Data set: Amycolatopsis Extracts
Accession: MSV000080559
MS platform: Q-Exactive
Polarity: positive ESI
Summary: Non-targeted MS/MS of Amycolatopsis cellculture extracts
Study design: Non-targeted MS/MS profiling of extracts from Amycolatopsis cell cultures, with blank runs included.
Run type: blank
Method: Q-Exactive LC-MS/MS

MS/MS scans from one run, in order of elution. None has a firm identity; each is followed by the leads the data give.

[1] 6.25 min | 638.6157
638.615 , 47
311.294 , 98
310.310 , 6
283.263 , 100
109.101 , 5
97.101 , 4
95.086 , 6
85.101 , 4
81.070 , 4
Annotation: Composition C40H80NO4+; not identified further. (p = 0.95).
Structure candidates for C40H80NO4 [M]+, most likely first: CCCCCCCCCCCCCCCCCC(=O)OCC[N+](C)(C)CCOC(=O)CCCCCCCCCCCCCCC (0.30); something else (0.70)
Peak formulas, by exact mass: 638.615: C40H80NO4+ (precursor); 311.294: C20H39O2+; 310.310: C20H40NO+; 283.263: C18H35O2+; 109.101: C8H13+; 97.101: C7H13+; 95.086: C7H11+; 81.070: C6H9+

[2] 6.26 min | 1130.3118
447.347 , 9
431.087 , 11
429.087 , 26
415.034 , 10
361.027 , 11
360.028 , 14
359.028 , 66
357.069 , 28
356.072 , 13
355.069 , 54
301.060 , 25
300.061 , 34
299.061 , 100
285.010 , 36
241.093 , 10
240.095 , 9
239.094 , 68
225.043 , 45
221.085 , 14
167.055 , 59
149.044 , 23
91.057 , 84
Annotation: Reads as siloxane background ion. (p = 0.95)

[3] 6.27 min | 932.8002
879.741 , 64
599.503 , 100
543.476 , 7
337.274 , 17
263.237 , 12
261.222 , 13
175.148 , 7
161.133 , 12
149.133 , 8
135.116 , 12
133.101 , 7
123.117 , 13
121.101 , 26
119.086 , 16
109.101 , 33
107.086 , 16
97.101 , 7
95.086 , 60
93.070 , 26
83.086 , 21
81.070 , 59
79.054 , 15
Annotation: Best ion formula, uncertain: C57H106NO8+.
Peak formulas, by exact mass: 879.741: C57H99O6+ (loss of 2 H2O + NH3); 599.503: C39H67O4+; 543.476: C36H63O3+; 337.274: C21H37O3+; 263.237: C18H31O+; 261.222: C18H29O+; 175.148: C13H19+; 161.133: C12H17+; 149.133: C11H17+; 135.116: C10H15+; 133.101: C10H13+; 123.117: C9H15+; 121.101: C9H13+; 119.086: C9H11+; 109.101: C8H13+; 107.086: C8H11+; 97.101: C7H13+; 95.086: C7H11+; 93.070: C7H9+; 83.086: C6H11+; 81.070: C6H9+; 79.054: C6H7+

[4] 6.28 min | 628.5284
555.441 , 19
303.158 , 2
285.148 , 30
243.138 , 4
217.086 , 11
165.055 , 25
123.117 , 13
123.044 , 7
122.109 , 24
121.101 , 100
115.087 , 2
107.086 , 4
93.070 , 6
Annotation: By mass alone: 123.117 C9H15+, 121.101 C9H13+, 93.070 C7H9+. Ranked ion formulas (unconfirmed): C40H70NO4+ (97% of fragment height). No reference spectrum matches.

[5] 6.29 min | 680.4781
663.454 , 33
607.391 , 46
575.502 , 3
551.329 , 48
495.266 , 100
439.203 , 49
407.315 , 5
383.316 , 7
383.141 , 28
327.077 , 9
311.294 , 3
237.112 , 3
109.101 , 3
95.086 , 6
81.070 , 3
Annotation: [M+NH4]+ of C42H63O4P, probably Tris(2,4-di-tert-butylphenyl)phosphate, CC(C)(C)c1ccc(OP(=O)(Oc2ccc(C(C)(C)C)cc2C(C)(C)C)Oc2ccc(C(C)(C)C)cc2C(C)(C)C)c(C(C)(C)C)c1. (p = 0.83).
Structure candidates for C42H63O4P [M+NH4]+, most likely first: Tris(2,4-di-tert-butylphenyl)phosphate, CC(C)(C)c1ccc(OP(=O)(Oc2ccc(C(C)(C)C)cc2C(C)(C)C)Oc2ccc(C(C)(C)C)cc2C(C)(C)C)c(C(C)(C)C)c1 (0.83); something else (0.17)
Peak formulas, by exact mass: 663.454: C42H64O4P+ (loss of NH3); 607.391: C38H56O4P+ (loss of C4H11N); 551.329: C34H48O4P+ (loss of C8H19N); 495.266: C30H40O4P+ (loss of C12H27N); 439.203: C26H32O4P+; 383.141: C22H24O4P+; 327.077: C18H16O4P+; 95.086: C7H11+

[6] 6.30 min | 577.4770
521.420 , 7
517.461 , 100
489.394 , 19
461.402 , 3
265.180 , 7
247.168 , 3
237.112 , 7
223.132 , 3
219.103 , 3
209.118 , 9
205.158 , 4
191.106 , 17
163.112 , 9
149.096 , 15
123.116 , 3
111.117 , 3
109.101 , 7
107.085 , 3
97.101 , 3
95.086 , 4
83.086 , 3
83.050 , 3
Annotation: By mass alone: 109.101 C8H13+. Ranked ion formulas (unconfirmed): C31H65N2O7+ (100% of fragment height). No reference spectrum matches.

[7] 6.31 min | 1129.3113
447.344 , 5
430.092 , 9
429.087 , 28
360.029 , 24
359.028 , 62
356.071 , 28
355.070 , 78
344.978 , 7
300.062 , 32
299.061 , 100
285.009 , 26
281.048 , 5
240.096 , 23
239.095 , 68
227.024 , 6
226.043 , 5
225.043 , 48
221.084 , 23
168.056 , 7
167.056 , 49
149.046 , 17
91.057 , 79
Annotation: Reads as siloxane background ion. (p = 0.95)

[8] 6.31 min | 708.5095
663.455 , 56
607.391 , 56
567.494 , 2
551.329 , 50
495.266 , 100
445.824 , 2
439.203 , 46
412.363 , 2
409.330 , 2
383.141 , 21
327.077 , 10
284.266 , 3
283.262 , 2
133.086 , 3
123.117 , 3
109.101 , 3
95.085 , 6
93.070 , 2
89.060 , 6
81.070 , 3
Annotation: By mass alone: 95.085 C7H11+, 89.060 C4H9O2+. No formula scored well. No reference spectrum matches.
